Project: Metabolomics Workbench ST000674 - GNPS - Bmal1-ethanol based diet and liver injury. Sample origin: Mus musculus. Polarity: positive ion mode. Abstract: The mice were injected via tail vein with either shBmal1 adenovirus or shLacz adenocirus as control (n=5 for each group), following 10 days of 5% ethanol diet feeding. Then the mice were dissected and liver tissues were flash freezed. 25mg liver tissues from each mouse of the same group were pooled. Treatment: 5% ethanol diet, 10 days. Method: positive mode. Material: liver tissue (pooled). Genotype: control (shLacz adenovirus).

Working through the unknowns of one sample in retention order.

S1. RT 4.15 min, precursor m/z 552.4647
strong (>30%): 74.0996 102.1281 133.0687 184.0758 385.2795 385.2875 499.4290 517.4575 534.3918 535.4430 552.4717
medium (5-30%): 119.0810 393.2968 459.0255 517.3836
Low-mass fragments fit 119.0810 C4H11N2O2+, 102.1281 C6H16N+.

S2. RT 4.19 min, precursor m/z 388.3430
strong (>30%): 129.0548 [C6H9O3+] 371.3169 [C22H43O4+ loss of NH3]
medium (5-30%): 71.0870 101.0613 111.0456 147.0648 [C6H11O4+] 241.1789 259.1917 [C14H27O4+] 371.2275
weak (<5%): 57.0745 83.0511 133.0841
Likely Di(2-ethylhexyl) adipate, CCCCC(CC)COC(=O)CCCCC(=O)OCC(CC)CCCC (C22H42O4, [M+NH4]+). Estimated probability 0.85.
Candidates for C22H42O4 [M+NH4]+, with the chance of each: Di(2-ethylhexyl) adipate, CCCCC(CC)COC(=O)CCCCC(=O)OCC(CC)CCCC 85% | Dioctyl adipate, CCCCCCCCOC(=O)CCCCC(=O)OCCCCCCCC 7% | not listed 8%

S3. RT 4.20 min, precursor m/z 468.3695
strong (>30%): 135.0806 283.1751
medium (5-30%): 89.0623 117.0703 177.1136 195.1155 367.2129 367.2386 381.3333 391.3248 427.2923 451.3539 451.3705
Tentative composition C27H50NO5+. A better scan would help confirm this.
